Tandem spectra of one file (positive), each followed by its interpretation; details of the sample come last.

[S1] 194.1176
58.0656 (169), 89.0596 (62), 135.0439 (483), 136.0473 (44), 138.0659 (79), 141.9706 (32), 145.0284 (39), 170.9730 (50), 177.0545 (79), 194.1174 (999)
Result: C11H16NO2+; most likely C11H15NO2 as [M+H]+. No structure assigned. This scan alone may not settle the call. Confidence 0.77. Observed at 0.0 min.
Assigned peaks: m/z 58.0656 C3H8N+ (C8H8O2 lost) | m/z 135.0439 C8H7O2+ (C3H9N lost) | m/z 194.1174 C11H16NO2+ precursor
Structure candidates for C11H15NO2 [M+H]+, most likely first: Butyl 4-aminobenzoate, CCCCOC(=O)c1ccc(N)cc1 8% | CNC(C)Cc1cccc(C(=O)O)c1 (in silico) 5% | 4-[2-(methylamino)propyl]benzoic acid, CNC(C)Cc1ccc(C(=O)O)cc1 3% | other 84%

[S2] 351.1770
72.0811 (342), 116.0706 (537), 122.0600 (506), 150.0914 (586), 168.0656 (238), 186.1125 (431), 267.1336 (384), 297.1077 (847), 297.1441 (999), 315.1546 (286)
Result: C14H27N2O8+; most likely C14H26N2O8 as [M+H]+. No structure assigned. This scan alone may not settle the call. Confidence 0.72. Observed at 0.3 min.
Assigned peaks: m/z 72.0811 C4H10N+ | m/z 116.0706 C5H10NO2+ | m/z 122.0600 C7H8NO+ | m/z 150.0914 C9H12NO+ | m/z 168.0656 C8H10NO3+ (C6H17NO5 lost) | m/z 186.1125 C9H16NO3+ (C5H11NO5 lost) | m/z 267.1336 C13H19N2O4+ (CH8O4 lost) | m/z 297.1441 C14H21N2O5+ (3 H2O lost) | m/z 315.1546 C14H23N2O6+ (2 H2O lost)

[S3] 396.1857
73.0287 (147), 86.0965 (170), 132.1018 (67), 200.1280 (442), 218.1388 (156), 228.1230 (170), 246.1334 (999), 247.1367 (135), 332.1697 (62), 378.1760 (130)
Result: C16H30NO10+; most likely C16H29NO10 as [M+H]+. No structure assigned. Confidence 0.79. Observed at 0.4 min.
Assigned peaks: m/z 73.0287 C3H5O2+ | m/z 86.0965 C5H12N+ | m/z 132.1018 C6H14NO2+ | m/z 200.1280 C10H18NO3+ (C6H12O7 lost) | m/z 218.1388 C10H20NO4+ (C6H10O6 lost) | m/z 228.1230 C11H18NO4+ (C5H12O6 lost) | m/z 246.1334 C11H20NO5+ (C5H10O5 lost) | m/z 332.1697 C15H26NO7+ (CH2O2 + H2O lost) | m/z 378.1760 C16H28NO9+ (H2O lost)

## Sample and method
Source: Mus musculus
Instrument: Q Exactive
Material: feces
Strain: C57BL/6N
Method: C18 UHPLC, Q Exactive, positive mode
Dataset: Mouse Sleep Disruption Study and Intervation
